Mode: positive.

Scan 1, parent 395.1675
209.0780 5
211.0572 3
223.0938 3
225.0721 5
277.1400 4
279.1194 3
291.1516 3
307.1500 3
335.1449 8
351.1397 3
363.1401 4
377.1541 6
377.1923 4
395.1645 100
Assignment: Best ion formula, uncertain: C18H28NaO8+. Confidence 0.77. tR 313 s.
Peak assignments: m/z 209.0780 C9H14NaO4+ | m/z 211.0572 C8H12NaO5+ | m/z 223.0938 C10H16NaO4+ | m/z 225.0721 C9H14NaO5+ | m/z 277.1400 C14H22NaO4+ | m/z 279.1194 C13H20NaO5+ | m/z 307.1500 C15H24NaO5+ (loss of C3H4O3) | m/z 335.1449 C16H24NaO6+ (loss of C2H4O2) | m/z 351.1397 C16H24NaO7+ (loss of C2H4O) | m/z 363.1401 C17H24NaO7+ (loss of CH4O) | m/z 395.1645 C18H28NaO8+ precursor

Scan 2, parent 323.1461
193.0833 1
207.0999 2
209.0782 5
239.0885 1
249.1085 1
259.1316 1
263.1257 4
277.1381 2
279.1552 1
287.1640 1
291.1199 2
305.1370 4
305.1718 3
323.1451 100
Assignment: Likely formula C15H24O6 ([M+Na]+, ion C15H24NaO6+). This scan alone may not settle the call. Confidence 0.77. tR 318 s.
Peak assignments: m/z 193.0833 C9H14NaO3+ | m/z 209.0782 C9H14NaO4+ | m/z 239.0885 C10H16NaO5+ (loss of C5H8O) | m/z 249.1085 C12H18NaO4+ (loss of C3H6O2) | m/z 263.1257 C13H20NaO4+ (loss of C2H4O2) | m/z 279.1552 C14H24NaO4+ (loss of CO2) | m/z 291.1199 C14H20NaO5+ (loss of CH4O) | m/z 323.1451 C15H24NaO6+ precursor

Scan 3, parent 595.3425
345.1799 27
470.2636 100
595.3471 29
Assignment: Best ion formula, uncertain: C31H48N4NaO6+. Likely class: Carboxylic acids and derivatives. Confidence 0.54. tR 331 s.
Peak assignments: m/z 345.1799 C19H25N2O4+ | m/z 595.3471 C31H48N4NaO6+ precursor

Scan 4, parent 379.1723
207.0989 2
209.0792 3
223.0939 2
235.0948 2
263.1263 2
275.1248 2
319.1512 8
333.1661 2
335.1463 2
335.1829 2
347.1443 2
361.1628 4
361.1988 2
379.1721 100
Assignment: Best ion formula, uncertain: C18H28NaO7+. Confidence 0.59. tR 340 s.
Peak assignments: m/z 207.0989 C10H16NaO3+ | m/z 223.0939 C10H16NaO4+ | m/z 263.1263 C15H19O4+ | m/z 275.1248 C14H20NaO4+ | m/z 319.1512 C16H24NaO5+ (loss of C2H4O2) | m/z 333.1661 C17H26NaO5+ (loss of CH2O2) | m/z 335.1463 C16H24NaO6+ (loss of C2H4O) | m/z 335.1829 C17H28NaO5+ (loss of CO2) | m/z 347.1443 C17H24NaO6+ (loss of CH4O) | m/z 379.1721 C18H28NaO7+ precursor

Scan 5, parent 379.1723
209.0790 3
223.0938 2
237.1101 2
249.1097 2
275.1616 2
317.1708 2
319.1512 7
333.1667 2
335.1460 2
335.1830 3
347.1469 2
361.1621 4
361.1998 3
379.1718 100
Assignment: Best ion formula, uncertain: C18H28NaO7+. Confidence 0.59. tR 341 s.
Peak assignments: m/z 223.0938 C10H16NaO4+ | m/z 237.1101 C11H18NaO4+ | m/z 249.1097 C12H18NaO4+ | m/z 275.1616 C15H24NaO3+ | m/z 317.1708 C17H26NaO4+ (loss of CH2O3) | m/z 319.1512 C16H24NaO5+ (loss of C2H4O2) | m/z 333.1667 C17H26NaO5+ (loss of CH2O2) | m/z 335.1460 C16H24NaO6+ (loss of C2H4O) | m/z 335.1830 C17H28NaO5+ (loss of CO2) | m/z 347.1469 C17H24NaO6+ (loss of CH4O) | m/z 361.1621 C18H26NaO6+ (loss of H2O) | m/z 379.1718 C18H28NaO7+ precursor

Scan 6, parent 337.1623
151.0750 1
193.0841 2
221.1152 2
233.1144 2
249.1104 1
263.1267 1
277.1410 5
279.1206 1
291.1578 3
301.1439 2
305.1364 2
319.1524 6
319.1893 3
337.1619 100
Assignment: Best ion formula, uncertain: C16H26NaO6+. This spectrum alone may not be enough to confirm it. tR 342 s.

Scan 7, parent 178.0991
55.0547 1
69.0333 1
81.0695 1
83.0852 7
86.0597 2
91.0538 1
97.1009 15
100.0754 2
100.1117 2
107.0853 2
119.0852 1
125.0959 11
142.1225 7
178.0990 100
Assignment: Tentatively 8-chlorooctanamide, NC(=O)CCCCCCCCl (C8H16ClNO, [M+H]+). Likely class: Fatty Acyls. Confidence 0.63. tR 342 s.
Structure candidates for C8H16ClNO [M+H]+, most likely first: 8-chlorooctanamide, NC(=O)CCCCCCCCl 0.63 | something else 0.37
Peak assignments: m/z 55.0547 C4H7+ | m/z 69.0333 C4H5O+ | m/z 81.0695 C6H9+ (loss of C2H8ClNO) | m/z 83.0852 C6H11+ (loss of C2H6ClNO) | m/z 86.0597 C4H8NO+ (loss of C4H9Cl) | m/z 97.1009 C7H13+ (loss of CH4ClNO) | m/z 100.0754 C5H10NO+ (loss of C3H7Cl) | m/z 100.1117 C6H14N+ (loss of C2H3ClO) | m/z 142.1225 C8H16NO+ (loss of HCl) | m/z 178.0990 C8H17ClNO+ precursor

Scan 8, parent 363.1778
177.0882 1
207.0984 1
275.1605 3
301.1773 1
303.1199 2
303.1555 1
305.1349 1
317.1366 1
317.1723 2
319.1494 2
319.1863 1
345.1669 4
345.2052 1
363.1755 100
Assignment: Best ion formula, uncertain: C18H28NaO6+. Confidence 0.79. tR 347 s.
Peak assignments: m/z 177.0882 C9H14NaO2+ | m/z 207.0984 C10H16NaO3+ | m/z 275.1605 C15H24NaO3+ (loss of C3H4O3) | m/z 301.1773 C17H26NaO3+ (loss of CH2O3) | m/z 303.1199 C15H20NaO5+ (loss of C3H8O) | m/z 303.1555 C16H24NaO4+ (loss of C2H4O2) | m/z 305.1349 C15H22NaO5+ (loss of C3H6O) | m/z 317.1723 C17H26NaO4+ (loss of CH2O2) | m/z 319.1863 C17H28NaO4+ (loss of CO2) | m/z 345.1669 C18H26NaO5+ (loss of H2O) | m/z 363.1755 C18H28NaO6+ precursor

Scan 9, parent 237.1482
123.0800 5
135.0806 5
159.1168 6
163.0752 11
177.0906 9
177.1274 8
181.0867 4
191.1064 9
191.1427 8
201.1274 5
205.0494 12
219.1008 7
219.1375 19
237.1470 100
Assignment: Likely formula C14H20O3 ([M+H]+, ion C14H21O3+). Confidence 0.87. tR 350 s.
Peak assignments: m/z 123.0800 C8H11O+ | m/z 135.0806 C9H11O+ | m/z 159.1168 C12H15+ (loss of C2H6O3) | m/z 163.0752 C10H11O2+ (loss of C4H10O) | m/z 177.0906 C11H13O2+ (loss of C3H8O) | m/z 177.1274 C12H17O+ (loss of C2H4O2) | m/z 191.1064 C12H15O2+ (loss of C2H6O) | m/z 191.1427 C13H19O+ (loss of CH2O2) | m/z 201.1274 C14H17O+ (loss of 2 H2O) | m/z 219.1375 C14H19O2+ (loss of H2O) | m/z 237.1470 C14H21O3+ precursor

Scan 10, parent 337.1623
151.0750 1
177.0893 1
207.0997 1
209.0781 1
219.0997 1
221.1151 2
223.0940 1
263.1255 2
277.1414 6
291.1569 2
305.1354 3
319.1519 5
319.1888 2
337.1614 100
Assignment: Neutral losses: H2O to 319.1519, CH4O to 305.1354, CH2O2 to 291.1569, C2H4O2 to 277.1414. tR 350 s.

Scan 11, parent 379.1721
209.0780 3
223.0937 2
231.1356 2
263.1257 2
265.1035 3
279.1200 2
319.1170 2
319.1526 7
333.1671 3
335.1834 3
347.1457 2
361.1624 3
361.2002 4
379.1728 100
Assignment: Best ion formula, uncertain: C18H28NaO7+. Confidence 0.59. tR 352 s.
Peak assignments: m/z 209.0780 C9H14NaO4+ | m/z 223.0937 C10H16NaO4+ | m/z 231.1356 C13H20NaO2+ | m/z 263.1257 C13H20NaO4+ | m/z 265.1035 C12H18NaO5+ | m/z 279.1200 C13H20NaO5+ | m/z 319.1526 C18H23O5+ (loss of H5NaO2) | m/z 333.1671 C17H26NaO5+ (loss of CH2O2) | m/z 347.1457 C17H24NaO6+ (loss of CH4O) | m/z 361.1624 C18H26NaO6+ (loss of H2O) | m/z 379.1728 C18H28NaO7+ precursor

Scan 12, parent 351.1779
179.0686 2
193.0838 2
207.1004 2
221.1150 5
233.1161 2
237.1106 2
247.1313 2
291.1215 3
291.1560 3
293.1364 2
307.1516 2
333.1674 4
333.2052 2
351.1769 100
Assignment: Best ion formula, uncertain: C17H28NaO6+. This spectrum alone may not be enough to confirm it. Confidence 0.54. tR 359 s.
Peak assignments: m/z 193.0838 C9H14NaO3+ | m/z 207.1004 C12H15O3+ | m/z 221.1150 C11H18NaO3+ | m/z 233.1161 C14H17O3+ | m/z 237.1106 C13H17O4+ | m/z 247.1313 C15H19O3+ | m/z 291.1560 C15H24NaO4+ (loss of C2H4O2) | m/z 307.1516 C15H24NaO5+ (loss of C2H4O) | m/z 333.1674 C17H26NaO5+ (loss of H2O) | m/z 351.1769 C17H28NaO6+ precursor

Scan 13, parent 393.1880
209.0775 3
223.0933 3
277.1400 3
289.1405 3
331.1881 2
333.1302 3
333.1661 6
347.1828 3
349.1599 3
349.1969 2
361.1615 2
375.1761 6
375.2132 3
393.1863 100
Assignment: Best ion formula, uncertain: C19H30NaO7+. Confidence 0.56. tR 361 s.
Peak assignments: m/z 209.0775 C9H14NaO4+ | m/z 223.0933 C10H16NaO4+ | m/z 277.1400 C14H22NaO4+ | m/z 289.1405 C15H22NaO4+ | m/z 331.1881 C18H28NaO4+ (loss of CH2O3) | m/z 333.1302 C16H22NaO6+ (loss of C3H8O) | m/z 333.1661 C17H26NaO5+ (loss of C2H4O2) | m/z 347.1828 C18H28NaO5+ (loss of CH2O2) | m/z 349.1599 C17H26NaO6+ (loss of C2H4O) | m/z 349.1969 C18H30NaO5+ (loss of CO2) | m/z 361.1615 C18H26NaO6+ (loss of CH4O) | m/z 375.1761 C19H28NaO6+ (loss of H2O) | m/z 393.1863 C19H30NaO7+ precursor

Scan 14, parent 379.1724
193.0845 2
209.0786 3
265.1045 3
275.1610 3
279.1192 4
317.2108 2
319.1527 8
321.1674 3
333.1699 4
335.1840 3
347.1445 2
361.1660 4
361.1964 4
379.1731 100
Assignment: Best ion formula, uncertain: C18H28NaO7+. Confidence 0.59. tR 367 s.
Peak assignments: m/z 193.0845 C11H13O3+ | m/z 209.0786 C9H14NaO4+ | m/z 265.1045 C12H18NaO5+ | m/z 275.1610 C15H24NaO3+ | m/z 279.1192 C13H20NaO5+ | m/z 319.1527 C18H23O5+ (loss of H5NaO2) | m/z 321.1674 C16H26NaO5+ (loss of C2H2O2) | m/z 347.1445 C17H24NaO6+ (loss of CH4O) | m/z 379.1731 C18H28NaO7+ precursor

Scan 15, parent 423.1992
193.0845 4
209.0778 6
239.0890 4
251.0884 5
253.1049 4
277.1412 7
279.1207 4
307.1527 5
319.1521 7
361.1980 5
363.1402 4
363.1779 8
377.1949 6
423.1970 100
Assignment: Likely formula C20H32O8 ([M+Na]+, ion C20H32NaO8+). Confidence 0.74. tR 368 s.
Peak assignments: m/z 193.0845 C11H13O3+ | m/z 209.0778 C9H14NaO4+ | m/z 239.0890 C10H16NaO5+ | m/z 251.0884 C11H16NaO5+ | m/z 253.1049 C11H18NaO5+ | m/z 277.1412 C14H22NaO4+ | m/z 307.1527 C17H23O5+ | m/z 319.1521 C18H23O5+ | m/z 361.1980 C19H30NaO5+ (loss of CH2O3) | m/z 363.1402 C17H24NaO7+ (loss of C3H8O) | m/z 363.1779 C18H28NaO6+ (loss of C2H4O2) | m/z 423.1970 C20H32NaO8+ precursor

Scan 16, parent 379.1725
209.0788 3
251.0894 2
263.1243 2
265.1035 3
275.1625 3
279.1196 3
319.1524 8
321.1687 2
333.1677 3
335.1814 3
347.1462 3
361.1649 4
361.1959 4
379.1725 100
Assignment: Best ion formula, uncertain: C18H28NaO7+. Confidence 0.59. tR 369 s.
Peak assignments: m/z 209.0788 C9H14NaO4+ | m/z 263.1243 C13H20NaO4+ | m/z 265.1035 C12H18NaO5+ | m/z 275.1625 C17H23O3+ | m/z 279.1196 C13H20NaO5+ | m/z 319.1524 C18H23O5+ (loss of H5NaO2) | m/z 321.1687 C18H25O5+ (loss of H3NaO2) | m/z 335.1814 C17H28NaO5+ (loss of CO2) | m/z 347.1462 C17H24NaO6+ (loss of CH4O) | m/z 379.1725 C18H28NaO7+ precursor

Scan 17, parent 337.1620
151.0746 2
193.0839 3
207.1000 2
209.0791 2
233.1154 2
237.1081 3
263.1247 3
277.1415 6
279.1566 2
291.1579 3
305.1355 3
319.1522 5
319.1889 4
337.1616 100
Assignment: Best ion formula, uncertain: C16H26NaO6+. Another ion of the same compound would help confirm this. Confidence 0.62. tR 369 s.
Peak assignments: m/z 151.0746 C9H11O2+ | m/z 193.0839 C9H14NaO3+ | m/z 237.1081 C11H18NaO4+ | m/z 263.1247 C13H20NaO4+ (loss of C3H6O2) | m/z 279.1566 C14H24NaO4+ (loss of C2H2O2) | m/z 305.1355 C15H22NaO5+ (loss of CH4O) | m/z 337.1616 C16H26NaO6+ precursor

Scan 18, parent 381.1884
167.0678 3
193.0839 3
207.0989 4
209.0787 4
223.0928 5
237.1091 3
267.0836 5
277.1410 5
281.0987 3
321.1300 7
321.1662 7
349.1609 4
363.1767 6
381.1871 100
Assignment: Neutral losses: H2O to 363.1767, CH4O to 349.1609, C2H4O2 to 321.1662. Candidate ion formulas, none certain: C18H30NaO7+ 0.19. tR 371 s.

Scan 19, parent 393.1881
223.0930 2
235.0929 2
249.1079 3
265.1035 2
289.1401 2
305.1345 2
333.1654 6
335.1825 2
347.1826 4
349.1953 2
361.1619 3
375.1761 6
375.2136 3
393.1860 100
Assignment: Best ion formula, uncertain: C19H30NaO7+. Confidence 0.56. tR 371 s.
Peak assignments: m/z 223.0930 C10H16NaO4+ | m/z 235.0929 C11H16NaO4+ | m/z 265.1035 C12H18NaO5+ | m/z 289.1401 C15H22NaO4+ | m/z 305.1345 C15H22NaO5+ (loss of C4H8O2) | m/z 333.1654 C17H26NaO5+ (loss of C2H4O2) | m/z 335.1825 C17H28NaO5+ (loss of C2H2O2) | m/z 347.1826 C18H28NaO5+ (loss of CH2O2) | m/z 361.1619 C18H26NaO6+ (loss of CH4O) | m/z 375.1761 C19H28NaO6+ (loss of H2O) | m/z 393.1860 C19H30NaO7+ precursor

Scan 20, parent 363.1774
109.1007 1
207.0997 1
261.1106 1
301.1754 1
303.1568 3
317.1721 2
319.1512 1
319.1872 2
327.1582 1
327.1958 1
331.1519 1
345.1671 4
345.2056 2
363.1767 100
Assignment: Likely formula C18H28O6 ([M+Na]+, ion C18H28NaO6+). Confidence 0.77. tR 373 s.
Peak assignments: m/z 109.1007 C8H13+ | m/z 261.1106 C15H17O4+ | m/z 303.1568 C16H24NaO4+ (loss of C2H4O2) | m/z 317.1721 C17H26NaO4+ (loss of CH2O2) | m/z 319.1512 C16H24NaO5+ (loss of C2H4O) | m/z 319.1872 C17H28NaO4+ (loss of CO2) | m/z 331.1519 C17H24NaO5+ (loss of CH4O) | m/z 345.1671 C18H26NaO5+ (loss of H2O) | m/z 363.1767 C18H28NaO6+ precursor

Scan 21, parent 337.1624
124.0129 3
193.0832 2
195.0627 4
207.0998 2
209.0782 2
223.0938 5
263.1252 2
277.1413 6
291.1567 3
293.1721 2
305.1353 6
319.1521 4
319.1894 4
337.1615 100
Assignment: Best ion formula, uncertain: C16H26NaO6+. This spectrum alone may not be enough to confirm it. Confidence 0.64. tR 373 s.
Peak assignments: m/z 193.0832 C9H14NaO3+ | m/z 195.0627 C8H12NaO4+ | m/z 209.0782 C9H14NaO4+ | m/z 223.0938 C10H16NaO4+ | m/z 263.1252 C13H20NaO4+ (loss of C3H6O2) | m/z 277.1413 C14H22NaO4+ (loss of C2H4O2) | m/z 291.1567 C15H24NaO4+ (loss of CH2O2) | m/z 293.1721 C15H26NaO4+ (loss of CO2) | m/z 305.1353 C15H22NaO5+ (loss of CH4O) | m/z 337.1615 C16H26NaO6+ precursor

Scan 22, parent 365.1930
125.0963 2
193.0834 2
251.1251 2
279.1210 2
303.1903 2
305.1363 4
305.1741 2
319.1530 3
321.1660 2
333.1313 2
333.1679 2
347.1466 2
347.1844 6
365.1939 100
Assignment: Best ion formula, uncertain: C18H30NaO6+. tR 375 s.

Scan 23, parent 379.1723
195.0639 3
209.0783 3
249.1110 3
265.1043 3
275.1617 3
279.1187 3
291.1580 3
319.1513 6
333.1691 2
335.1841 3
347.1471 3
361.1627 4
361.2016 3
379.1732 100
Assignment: Best ion formula, uncertain: C18H28NaO7+. Confidence 0.59. tR 381 s.
Peak assignments: m/z 195.0639 C10H11O4+ | m/z 209.0783 C9H14NaO4+ | m/z 249.1110 C14H17O4+ | m/z 265.1043 C12H18NaO5+ | m/z 275.1617 C15H24NaO3+ | m/z 279.1187 C13H20NaO5+ | m/z 291.1580 C17H23O4+ (loss of CH5NaO3) | m/z 319.1513 C16H24NaO5+ (loss of C2H4O2) | m/z 379.1732 C18H28NaO7+ precursor

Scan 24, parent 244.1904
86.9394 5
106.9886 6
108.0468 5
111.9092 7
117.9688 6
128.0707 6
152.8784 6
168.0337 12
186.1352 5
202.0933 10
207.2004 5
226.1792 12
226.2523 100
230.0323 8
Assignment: Ion formula C13H26NO3+; adduct and structure open. This scan alone may not settle the call. tR 385 s.

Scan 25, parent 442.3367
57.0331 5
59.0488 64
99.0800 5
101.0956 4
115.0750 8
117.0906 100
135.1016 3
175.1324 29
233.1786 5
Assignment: Likely PPG (7), CC(O)COC(C)COC(C)COC(C)COC(C)COC(C)COC(C)CO (C21H44O8, [M+NH4]+). Confidence 0.84. tR 390 s.
Structure candidates for C21H44O8 [M+NH4]+, most likely first: PPG (7), CC(O)COC(C)COC(C)COC(C)COC(C)COC(C)COC(C)CO 0.84 | CC(O)COCC(C)OCC(C)OCC(C)OCC(C)OCC(C)OCC(C)O 0.03 | something else 0.13
Peak assignments: m/z 57.0331 C3H5O+ | m/z 59.0488 C3H7O+ | m/z 99.0800 C6H11O+ | m/z 101.0956 C6H13O+ | m/z 115.0750 C6H11O2+ | m/z 117.0906 C6H13O2+ | m/z 175.1324 C9H19O3+

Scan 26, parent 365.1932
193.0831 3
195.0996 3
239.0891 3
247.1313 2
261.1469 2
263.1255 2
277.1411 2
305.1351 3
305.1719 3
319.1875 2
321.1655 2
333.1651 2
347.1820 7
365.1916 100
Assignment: Best ion formula, uncertain: C18H30NaO6+. Confidence 0.58. tR 396 s.
Peak assignments: m/z 193.0831 C9H14NaO3+ | m/z 195.0996 C9H16NaO3+ | m/z 239.0891 C10H16NaO5+ | m/z 247.1313 C15H19O3+ | m/z 261.1469 C16H21O3+ | m/z 263.1255 C13H20NaO4+ | m/z 277.1411 C14H22NaO4+ (loss of C4H8O2) | m/z 305.1351 C15H22NaO5+ (loss of C3H8O) | m/z 305.1719 C16H26NaO4+ (loss of C2H4O2) | m/z 319.1875 C17H28NaO4+ (loss of CH2O2) | m/z 321.1655 C16H26NaO5+ (loss of C2H4O) | m/z 333.1651 C17H26NaO5+ (loss of CH4O) | m/z 347.1820 C18H28NaO5+ (loss of H2O) | m/z 365.1916 C18H30NaO6+ precursor

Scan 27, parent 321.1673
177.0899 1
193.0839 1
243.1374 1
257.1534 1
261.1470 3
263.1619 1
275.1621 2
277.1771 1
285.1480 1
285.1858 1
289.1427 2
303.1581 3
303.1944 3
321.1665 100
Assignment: Likely formula C16H26O5 ([M+Na]+, ion C16H26NaO5+). Confidence 0.71. tR 398 s.
Structure candidates for C16H26O5 [M+Na]+, most likely first: Artemether, COC1OC2OC3(C)CCC4C(C)CCC(C1C)C24OO3 0.07 | COC1OC2OC3(C)OC24C(CC3O)C(C)CCC4C1C 0.06 | something else 0.87
Peak assignments: m/z 177.0899 C11H13O2+ | m/z 193.0839 C9H14NaO3+ | m/z 243.1374 C16H19O2+ (loss of H7NaO3) | m/z 261.1470 C16H21O3+ (loss of H5NaO2) | m/z 263.1619 C14H24NaO3+ (loss of C2H2O2) | m/z 275.1621 C15H24NaO3+ (loss of CH2O2) | m/z 277.1771 C15H26NaO3+ (loss of CO2) | m/z 321.1665 C16H26NaO5+ precursor

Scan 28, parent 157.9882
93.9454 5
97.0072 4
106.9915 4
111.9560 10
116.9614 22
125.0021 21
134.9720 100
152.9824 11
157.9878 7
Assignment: Likely inorganic or metal-containing ion. Confidence 0.80. tR 406 s.

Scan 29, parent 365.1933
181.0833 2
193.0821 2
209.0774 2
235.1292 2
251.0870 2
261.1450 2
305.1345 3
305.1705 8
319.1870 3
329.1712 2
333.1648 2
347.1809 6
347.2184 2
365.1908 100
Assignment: Best ion formula, uncertain: C18H30NaO6+. Confidence 0.58. tR 406 s.
Peak assignments: m/z 181.0833 C8H14NaO3+ | m/z 193.0821 C9H14NaO3+ | m/z 209.0774 C9H14NaO4+ | m/z 235.1292 C12H20NaO3+ | m/z 261.1450 C14H22NaO3+ | m/z 305.1345 C15H22NaO5+ (loss of C3H8O) | m/z 305.1705 C16H26NaO4+ (loss of C2H4O2) | m/z 319.1870 C17H28NaO4+ (loss of CH2O2) | m/z 347.1809 C18H28NaO5+ (loss of H2O) | m/z 365.1908 C18H30NaO6+ precursor

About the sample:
Source given for the study: environmental samples
MS platform: LTQ Orbitrap Elite
Setting: coastal air
Method: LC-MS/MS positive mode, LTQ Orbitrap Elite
Site: Imperial Beach
Latitude and longitude as deposited: 32.58 N, 117.13 W
Material: aerosol
Dataset: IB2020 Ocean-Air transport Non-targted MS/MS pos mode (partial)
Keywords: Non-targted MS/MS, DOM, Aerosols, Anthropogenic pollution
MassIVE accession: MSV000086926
